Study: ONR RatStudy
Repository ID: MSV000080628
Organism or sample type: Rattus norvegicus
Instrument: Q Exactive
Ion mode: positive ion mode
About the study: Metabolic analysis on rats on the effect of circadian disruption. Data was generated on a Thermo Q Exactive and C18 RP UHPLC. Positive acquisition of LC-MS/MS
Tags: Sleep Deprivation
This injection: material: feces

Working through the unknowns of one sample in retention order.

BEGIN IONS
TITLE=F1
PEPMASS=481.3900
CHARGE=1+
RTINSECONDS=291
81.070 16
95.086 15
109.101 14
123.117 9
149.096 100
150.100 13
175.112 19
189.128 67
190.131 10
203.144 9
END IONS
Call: Best ion formula, uncertain: C29H53O5+. This ion alone may not settle the call.
Assigned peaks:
  m/z 81.070 C6H9+
  m/z 95.086 C7H11+
  m/z 109.101 C8H13+
  m/z 123.117 C9H15+
  m/z 149.096 C10H13O+
  m/z 175.112 C12H15O+
  m/z 189.128 C13H17O+
  m/z 203.144 C14H19O+

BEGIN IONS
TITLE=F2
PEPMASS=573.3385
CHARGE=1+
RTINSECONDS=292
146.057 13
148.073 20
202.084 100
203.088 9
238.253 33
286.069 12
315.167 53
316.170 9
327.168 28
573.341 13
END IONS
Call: No confident formula. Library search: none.

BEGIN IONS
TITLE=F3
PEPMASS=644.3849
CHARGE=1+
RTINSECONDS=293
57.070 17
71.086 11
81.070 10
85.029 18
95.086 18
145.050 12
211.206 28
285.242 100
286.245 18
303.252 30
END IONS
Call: Best ion formula, uncertain: C29H58NO14+.
Assigned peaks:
  m/z 57.070 C4H9+
  m/z 71.086 C5H11+
  m/z 81.070 C6H9+
  m/z 85.029 C4H5O2+
  m/z 95.086 C7H11+
  m/z 145.050 C6H9O4+
  m/z 211.206 C14H27O+
  m/z 285.242 C17H33O3+
  m/z 303.252 C17H35O4+

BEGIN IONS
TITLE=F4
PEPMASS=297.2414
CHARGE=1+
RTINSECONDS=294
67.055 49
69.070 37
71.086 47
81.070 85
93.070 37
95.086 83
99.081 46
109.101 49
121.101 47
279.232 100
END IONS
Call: A weak lead: FA 18:1;O2, C18H34O4, [M+H-H2O]+.
Assigned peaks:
  m/z 67.055 C5H7+
  m/z 69.070 C5H9+
  m/z 71.086 C5H11+
  m/z 81.070 C6H9+
  m/z 93.070 C7H9+
  m/z 95.086 C7H11+
  m/z 99.081 C6H11O+
  m/z 109.101 C8H13+
  m/z 121.101 C9H13+
  m/z 279.232 C18H31O2+

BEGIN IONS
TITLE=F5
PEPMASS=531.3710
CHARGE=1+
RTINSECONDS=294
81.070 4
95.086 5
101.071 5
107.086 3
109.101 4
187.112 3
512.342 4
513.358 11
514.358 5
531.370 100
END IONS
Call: Low-mass fragments fit 109.101 C8H13+, 107.086 C8H11+, 101.071 C4H9N2O+, 95.086 C7H11+, 81.070 C6H9+. Ranked ion formulas (unconfirmed): C32H52ClN2O2+ (score 0.21, explains 81%). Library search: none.

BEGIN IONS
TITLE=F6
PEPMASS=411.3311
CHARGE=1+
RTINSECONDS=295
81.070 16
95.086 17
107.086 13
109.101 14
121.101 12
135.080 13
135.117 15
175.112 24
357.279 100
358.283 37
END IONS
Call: Low-mass fragments fit 135.117 C10H15+, 121.101 C9H13+, 109.101 C8H13+, 107.086 C8H11+, 95.086 C7H11+, 81.070 C6H9+. No confident formula. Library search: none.

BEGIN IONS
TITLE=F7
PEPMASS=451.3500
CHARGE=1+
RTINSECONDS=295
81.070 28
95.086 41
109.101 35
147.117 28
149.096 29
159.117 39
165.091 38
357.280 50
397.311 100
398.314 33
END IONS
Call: Best ion formula, uncertain: C26H47N2O4+. This ion alone may not settle the call.
Assigned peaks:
  m/z 81.070 C6H9+
  m/z 95.086 C7H11+
  m/z 109.101 C8H13+
  m/z 147.117 C11H15+
  m/z 149.096 C10H13O+
  m/z 159.117 C12H15+
  m/z 165.091 C10H13O2+
  m/z 357.280 C24H37O2+

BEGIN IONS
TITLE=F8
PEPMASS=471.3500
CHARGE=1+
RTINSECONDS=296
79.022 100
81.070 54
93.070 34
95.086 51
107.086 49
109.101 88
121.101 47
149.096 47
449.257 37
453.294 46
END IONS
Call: Best ion formula, uncertain: C30H47O4+. This scan alone may not settle the call.
Possible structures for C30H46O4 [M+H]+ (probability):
  enoxolone, CC1(C(=O)O)CCC2(C)CCC3(C)C(=CC(=O)C4C5(C)CCC(O)C(C)(C)C5CCC43C)C2C1: 0.16
  11-Keto-beta-boswellic acid, CC1CCC2(C)CCC3(C)C(=CC(=O)C4C5(C)CCC(O)C(C)(C(=O)O)C5CCC43C)C2C1C: 0.05
  other: 0.79
Assigned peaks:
  m/z 81.070 C6H9+
  m/z 93.070 C7H9+
  m/z 95.086 C7H11+
  m/z 107.086 C8H11+
  m/z 109.101 C8H13+
  m/z 121.101 C9H13+
  m/z 149.096 C10H13O+

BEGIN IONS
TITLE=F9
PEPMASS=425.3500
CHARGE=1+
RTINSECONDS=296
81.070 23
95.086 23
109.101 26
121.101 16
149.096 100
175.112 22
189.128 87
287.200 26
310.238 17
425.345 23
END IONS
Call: Low-mass fragments fit 121.101 C9H13+, 109.101 C8H13+, 95.086 C7H11+, 81.070 C6H9+. No confident formula. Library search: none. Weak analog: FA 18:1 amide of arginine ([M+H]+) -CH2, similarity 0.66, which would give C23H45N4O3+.

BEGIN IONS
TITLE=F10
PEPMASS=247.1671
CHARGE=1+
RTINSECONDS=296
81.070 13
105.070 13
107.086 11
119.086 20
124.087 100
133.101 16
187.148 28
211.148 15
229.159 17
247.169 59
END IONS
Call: The ion is C16H23O2+.
Assigned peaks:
  m/z 81.070 C6H9+
  m/z 105.070 C8H9+
  m/z 107.086 C8H11+
  m/z 119.086 C9H11+
  m/z 133.101 C10H13+
  m/z 187.148 C14H19+
  m/z 211.148 C16H19+
  m/z 229.159 C16H21O+
  m/z 247.169 precursor

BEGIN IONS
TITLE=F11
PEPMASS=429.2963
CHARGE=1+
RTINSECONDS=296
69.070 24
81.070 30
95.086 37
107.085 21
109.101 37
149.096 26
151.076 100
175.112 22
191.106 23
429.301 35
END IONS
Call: Best ion formula, uncertain: C25H42NaO4+. This scan alone may not settle the call.
Assigned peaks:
  m/z 69.070 C5H9+
  m/z 81.070 C6H9+
  m/z 95.086 C7H11+
  m/z 107.085 C8H11+
  m/z 109.101 C8H13+
  m/z 149.096 C10H13O+
  m/z 151.076 C9H11O2+
  m/z 175.112 C12H15O+
  m/z 191.106 C12H15O2+
  m/z 429.301 precursor

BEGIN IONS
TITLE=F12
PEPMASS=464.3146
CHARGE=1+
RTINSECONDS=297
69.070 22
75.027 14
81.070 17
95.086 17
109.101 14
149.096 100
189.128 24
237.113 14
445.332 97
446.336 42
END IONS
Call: Low-mass fragments fit 109.101 C8H13+, 95.086 C7H11+, 81.070 C6H9+, 69.070 C5H9+. No confident formula. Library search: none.

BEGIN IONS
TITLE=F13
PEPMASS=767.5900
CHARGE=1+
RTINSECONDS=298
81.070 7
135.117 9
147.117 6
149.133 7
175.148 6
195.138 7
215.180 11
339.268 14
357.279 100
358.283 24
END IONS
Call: Low-mass fragments fit 149.133 C11H17+, 147.117 C11H15+, 135.117 C10H15+, 81.070 C6H9+. No confident formula. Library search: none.

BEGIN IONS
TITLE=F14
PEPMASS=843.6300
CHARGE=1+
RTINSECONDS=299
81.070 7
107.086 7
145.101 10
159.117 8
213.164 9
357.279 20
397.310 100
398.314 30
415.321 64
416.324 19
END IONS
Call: Best ion formula, uncertain: C56H84NaO4+. This ion alone may not settle the call.
Assigned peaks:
  m/z 81.070 C6H9+
  m/z 107.086 C8H11+
  m/z 145.101 C11H13+
  m/z 159.117 C12H15+
  m/z 213.164 C16H21+
  m/z 357.279 C24H37O2+

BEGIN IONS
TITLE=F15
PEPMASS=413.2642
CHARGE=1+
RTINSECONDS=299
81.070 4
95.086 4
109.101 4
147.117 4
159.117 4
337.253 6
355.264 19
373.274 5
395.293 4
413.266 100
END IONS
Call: C24H38NaO4+; most likely C24H38O4 as [M+Na]+. No structure assigned. Class: Steroids and steroid derivatives.
Possible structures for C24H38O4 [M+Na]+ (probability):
  Apocholic acid, CC(CCC(=O)O)C1CCC2=C3CCC4CC(O)CCC4(C)C3CC(O)C21C: 0.21
  3a,7k-chenodeoxy-cholic-acid, CC(CCC(=O)O)C1CCC2C3C(=O)CC4CC(O)CCC4(C)C3CCC12C: 0.19
  6beta-Hydroxy-3-oxo-5beta-cholan-24-oic Acid, CC(CCC(=O)O)C1CCC2C3CC(O)C4CC(=O)CCC4(C)C3CCC12C: 0.06
  3beta-Hydroxy-11-oxo-5beta-cholan-24-oic Acid, CC(CCC(=O)O)C1CCC2C3CCC4CC(O)CCC4(C)C3C(=O)CC12C: 0.06
  other: 0.48
Assigned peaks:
  m/z 81.070 C6H9+
  m/z 95.086 C7H11+
  m/z 109.101 C8H13+
  m/z 147.117 C11H15+
  m/z 159.117 C12H15+
  m/z 355.264 C24H35O2+
  m/z 413.266 precursor

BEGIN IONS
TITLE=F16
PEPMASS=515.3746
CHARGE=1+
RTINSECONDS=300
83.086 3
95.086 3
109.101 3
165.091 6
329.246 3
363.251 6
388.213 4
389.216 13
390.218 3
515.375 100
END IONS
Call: Best ion formula, uncertain: C32H51O5+.
Assigned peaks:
  m/z 83.086 C6H11+
  m/z 95.086 C7H11+
  m/z 109.101 C8H13+
  m/z 165.091 C10H13O2+
  m/z 515.375 precursor

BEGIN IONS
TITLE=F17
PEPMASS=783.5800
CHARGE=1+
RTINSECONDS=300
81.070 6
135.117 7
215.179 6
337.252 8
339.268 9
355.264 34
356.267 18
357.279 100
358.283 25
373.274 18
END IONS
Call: Tentatively CC(CCC(=O)O)C1CCC2C3C(O)CC4CC(OC(=O)CCC(C)C5CCC6C7C(O)CC8CC(O)CCC8(C)C7CC(O)C56C)CCC4(C)C3CCC12C or a related isomer (C48H78O8, [M+H]+).
Possible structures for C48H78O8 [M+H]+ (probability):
  CC(CCC(=O)O)C1CCC2C3C(O)CC4CC(OC(=O)CCC(C)C5CCC6C7C(O)CC8CC(O)CCC8(C)C7CC(O)C56C)CCC4(C)C3CCC12C: 0.38
  CC(CCC(=O)OC1CCC2(C)C(C1)CC(O)C1C2CC(O)C2(C)C(C(C)CCC(=O)O)CCC12)C1CCC2C3CCC4CC(O)CCC4(C)C3CC(O)C12C: 0.10
  CC(CCC(=O)OC1CCC2(C)C(C1)CC(O)C1C2CC(O)C2(C)C(C(C)CCC(=O)O)CCC12)C1CCC2C3C(O)CC4CC(O)CCC4(C)C3CCC12C: 0.07
  other: 0.45
Assigned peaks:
  m/z 81.070 C6H9+
  m/z 135.117 C10H15+
  m/z 215.179 C16H23+
  m/z 337.252 C24H33O+
  m/z 339.268 C24H35O+
  m/z 355.264 C24H35O2+
  m/z 357.279 C24H37O2+
  m/z 373.274 C24H37O3+

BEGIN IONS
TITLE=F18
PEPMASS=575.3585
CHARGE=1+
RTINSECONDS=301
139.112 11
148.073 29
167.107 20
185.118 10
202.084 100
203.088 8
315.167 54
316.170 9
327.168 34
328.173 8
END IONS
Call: No confident formula. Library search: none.

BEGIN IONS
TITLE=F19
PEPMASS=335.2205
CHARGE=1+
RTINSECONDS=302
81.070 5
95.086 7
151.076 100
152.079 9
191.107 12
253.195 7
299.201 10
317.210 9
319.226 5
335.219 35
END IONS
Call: Tentatively 7'-Carboxy-gamma-chromanol, Cc1c(O)cc2c(c1C)OC(C)(CCCC(C)CCC(=O)O)CC2 (C20H30O4, [M+H]+). Class: Benzopyrans.
Possible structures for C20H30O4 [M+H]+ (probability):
  7'-Carboxy-gamma-chromanol, Cc1c(O)cc2c(c1C)OC(C)(CCCC(C)CCC(=O)O)CC2: 0.52
  CC(=O)C(C)CCCC(C)(O)CCC1=C(C)C(=O)C(C)=C(C)C1=O: 0.03
  other: 0.45
Assigned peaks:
  m/z 81.070 C6H9+
  m/z 95.086 C7H11+
  m/z 151.076 C9H11O2+
  m/z 191.107 C12H15O2+
  m/z 253.195 C19H25+
  m/z 299.201 C20H27O2+
  m/z 317.210 C20H29O3+
  m/z 335.219 precursor

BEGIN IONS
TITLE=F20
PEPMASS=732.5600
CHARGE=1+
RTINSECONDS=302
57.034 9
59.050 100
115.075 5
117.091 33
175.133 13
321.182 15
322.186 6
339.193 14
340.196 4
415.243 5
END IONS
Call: Low-mass fragments fit 59.050 C3H7O+, 57.034 C3H5O+. No confident formula. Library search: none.

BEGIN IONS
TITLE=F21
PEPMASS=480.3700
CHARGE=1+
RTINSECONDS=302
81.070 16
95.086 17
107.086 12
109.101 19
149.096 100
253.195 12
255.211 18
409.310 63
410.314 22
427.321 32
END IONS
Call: Best ion formula, uncertain: C28H50NO5+. This scan alone may not settle the call.
Assigned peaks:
  m/z 81.070 C6H9+
  m/z 95.086 C7H11+
  m/z 107.086 C8H11+
  m/z 109.101 C8H13+
  m/z 149.096 C10H13O+
  m/z 253.195 C19H25+
  m/z 255.211 C19H27+
  m/z 409.310 C28H41O2+
  m/z 427.321 C28H43O3+

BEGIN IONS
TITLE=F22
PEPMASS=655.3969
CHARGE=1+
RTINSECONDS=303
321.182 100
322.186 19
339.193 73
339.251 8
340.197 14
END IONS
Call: Best ion formula, uncertain: C40H56NaO6+.
Assigned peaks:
  m/z 321.182 C20H26NaO2+
  m/z 339.193 C20H28NaO3+
  m/z 339.251 C18H36NaO4+

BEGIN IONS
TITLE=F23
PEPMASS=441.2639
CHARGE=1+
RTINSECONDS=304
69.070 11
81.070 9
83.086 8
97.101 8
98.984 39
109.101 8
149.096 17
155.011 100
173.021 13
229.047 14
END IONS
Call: A weak lead: LPG O-14:1, C20H41O8P, [M+H]+.
Assigned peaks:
  m/z 69.070 C5H9+
  m/z 81.070 C6H9+
  m/z 83.086 C6H11+
  m/z 97.101 C7H13+
  m/z 98.984 H4O4P+
  m/z 109.101 C8H13+
  m/z 149.096 C10H13O+
  m/z 155.011 C3H8O5P+
  m/z 173.021 C3H10O6P+
  m/z 229.047 C6H14O7P+

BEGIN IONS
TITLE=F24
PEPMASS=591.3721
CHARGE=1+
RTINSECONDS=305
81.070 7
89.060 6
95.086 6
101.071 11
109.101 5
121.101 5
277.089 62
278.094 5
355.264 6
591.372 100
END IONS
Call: C28H56NaO11+; most likely C28H56O11 as [M+Na]+. No structure assigned. This ion alone may not settle the call.
Assigned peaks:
  m/z 81.070 C6H9+
  m/z 89.060 C4H9O2+
  m/z 95.086 C7H11+
  m/z 109.101 C8H13+
  m/z 121.101 C9H13+
  m/z 277.089 C9H18NaO8+
  m/z 591.372 precursor

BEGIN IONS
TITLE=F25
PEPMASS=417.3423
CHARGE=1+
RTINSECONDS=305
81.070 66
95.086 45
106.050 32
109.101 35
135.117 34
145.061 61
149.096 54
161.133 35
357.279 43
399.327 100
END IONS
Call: Low-mass fragments fit 161.133 C12H17+, 145.061 C5H9N2O3+, 135.117 C10H15+, 109.101 C8H13+, 106.050 C3H8NO3+, 95.086 C7H11+, 81.070 C6H9+. No confident formula. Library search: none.

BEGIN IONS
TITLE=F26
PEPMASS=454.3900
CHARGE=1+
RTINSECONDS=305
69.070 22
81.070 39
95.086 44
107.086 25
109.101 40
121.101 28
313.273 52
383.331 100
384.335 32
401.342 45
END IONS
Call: Tentatively 5beta-cholestane-3alpha,7alpha,12alpha,26-tetrol, CC(CO)CCCC(C)C1CCC2C3C(O)CC4CC(O)CCC4(C)C3CC(O)C12C or a related isomer (C27H48O4, [M+NH4]+).
Possible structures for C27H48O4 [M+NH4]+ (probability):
  5beta-cholestane-3alpha,7alpha,12alpha,26-tetrol, CC(CO)CCCC(C)C1CCC2C3C(O)CC4CC(O)CCC4(C)C3CC(O)C12C: 0.11
  other: 0.89
Assigned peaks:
  m/z 69.070 C5H9+
  m/z 81.070 C6H9+
  m/z 95.086 C7H11+
  m/z 107.086 C8H11+
  m/z 109.101 C8H13+
  m/z 121.101 C9H13+
  m/z 313.273 C19H37O3+
  m/z 383.331 C27H43O+
  m/z 401.342 C27H45O2+

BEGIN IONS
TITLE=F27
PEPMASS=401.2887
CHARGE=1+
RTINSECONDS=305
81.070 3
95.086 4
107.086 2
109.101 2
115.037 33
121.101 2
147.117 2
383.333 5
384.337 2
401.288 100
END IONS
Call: C20H42NaO6+; most likely C20H42O6 as [M+Na]+. No structure assigned. This scan alone may not settle the call.
Assigned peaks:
  m/z 81.070 C6H9+
  m/z 95.086 C7H11+
  m/z 107.086 C8H11+
  m/z 109.101 C8H13+
  m/z 115.037 C3H8NaO3+
  m/z 121.101 C9H13+
  m/z 147.117 C11H15+
  m/z 401.288 precursor

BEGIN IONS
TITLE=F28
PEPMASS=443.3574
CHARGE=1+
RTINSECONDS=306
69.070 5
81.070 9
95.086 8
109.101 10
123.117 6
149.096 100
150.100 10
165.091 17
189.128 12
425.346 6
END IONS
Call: Low-mass fragments fit 123.117 C9H15+, 109.101 C8H13+, 95.086 C7H11+, 81.070 C6H9+, 69.070 C5H9+. Ranked ion formulas (unconfirmed): C26H51O3S+ (score 0.10, explains 91%); C23H47N4O4+ (score 0.09, explains 93%). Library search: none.

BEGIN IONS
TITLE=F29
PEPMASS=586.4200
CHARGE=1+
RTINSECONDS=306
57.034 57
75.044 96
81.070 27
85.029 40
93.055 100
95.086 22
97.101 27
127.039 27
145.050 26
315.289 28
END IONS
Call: C28H60NO11+; most likely C28H56O11 as [M+NH4]+. No structure assigned.
Assigned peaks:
  m/z 57.034 C3H5O+
  m/z 75.044 C3H7O2+
  m/z 81.070 C6H9+
  m/z 85.029 C4H5O2+
  m/z 93.055 C3H9O3+
  m/z 95.086 C7H11+
  m/z 97.101 C7H13+
  m/z 127.039 C6H7O3+
  m/z 145.050 C6H9O4+
  m/z 315.289 C19H39O3+

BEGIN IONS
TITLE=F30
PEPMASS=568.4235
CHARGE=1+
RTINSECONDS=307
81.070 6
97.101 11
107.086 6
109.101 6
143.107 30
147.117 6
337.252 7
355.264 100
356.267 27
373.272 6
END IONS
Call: C32H58NO7+; most likely C32H54O7 as [M+NH4]+. No structure assigned. Much of the strong signal is not assigned to this ion.

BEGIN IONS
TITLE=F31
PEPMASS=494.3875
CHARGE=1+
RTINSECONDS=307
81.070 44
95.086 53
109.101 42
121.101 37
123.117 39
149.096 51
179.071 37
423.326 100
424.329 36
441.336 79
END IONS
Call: Best ion formula, uncertain: C29H52NO5+. This ion alone may not settle the call.
Assigned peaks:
  m/z 81.070 C6H9+
  m/z 95.086 C7H11+
  m/z 109.101 C8H13+
  m/z 121.101 C9H13+
  m/z 123.117 C9H15+
  m/z 149.096 C10H13O+
  m/z 179.071 C10H11O3+
  m/z 423.326 C29H43O2+
  m/z 441.336 C29H45O3+

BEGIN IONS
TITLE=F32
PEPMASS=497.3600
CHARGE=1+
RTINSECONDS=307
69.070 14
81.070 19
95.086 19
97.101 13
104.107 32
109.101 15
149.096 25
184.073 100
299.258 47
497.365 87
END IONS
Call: Low-mass fragments fit 109.101 C8H13+, 104.107 C5H14NO+, 97.101 C7H13+, 95.086 C7H11+, 81.070 C6H9+, 69.070 C5H9+. No confident formula. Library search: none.

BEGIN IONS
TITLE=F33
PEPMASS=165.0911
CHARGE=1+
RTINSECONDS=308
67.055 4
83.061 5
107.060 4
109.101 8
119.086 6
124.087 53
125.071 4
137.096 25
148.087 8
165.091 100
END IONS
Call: C10H13O2+; most likely C10H12O2 as [M+H]+. No structure assigned.

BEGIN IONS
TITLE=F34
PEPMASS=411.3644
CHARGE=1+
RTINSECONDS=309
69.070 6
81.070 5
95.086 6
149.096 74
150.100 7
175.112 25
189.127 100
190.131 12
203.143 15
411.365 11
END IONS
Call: Tentatively CC(C)=CCCC(C)CCCC(C)=CCCC1(C)CCc2cc(C)c(C)c(C)c2O1 or a related isomer (C29H46O, [M+H]+).
Possible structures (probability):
  CC(C)=CCCC(C)CCCC(C)=CCCC1(C)CCc2cc(C)c(C)c(C)c2O1 as [M+H]+: 0.09
  CC(C)=CCCC(C)CCCC(C)CCCC1(C)CCc2c(C)c(O)c(C)c(C)c2O1 as [M+H-H2O]+: 0.06
  CC(C)=CCCC(C)CCCC(C)=CCCC1(C)CCc2c(C)cc(C)c(C)c2O1 as [M+H]+ (in silico): 0.03
  other: 0.82
Assigned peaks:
  m/z 69.070 C5H9+
  m/z 81.070 C6H9+
  m/z 95.086 C7H11+
  m/z 149.096 C10H13O+
  m/z 175.112 C12H15O+
  m/z 189.127 C13H17O+
  m/z 203.143 C14H19O+
  m/z 411.365 precursor
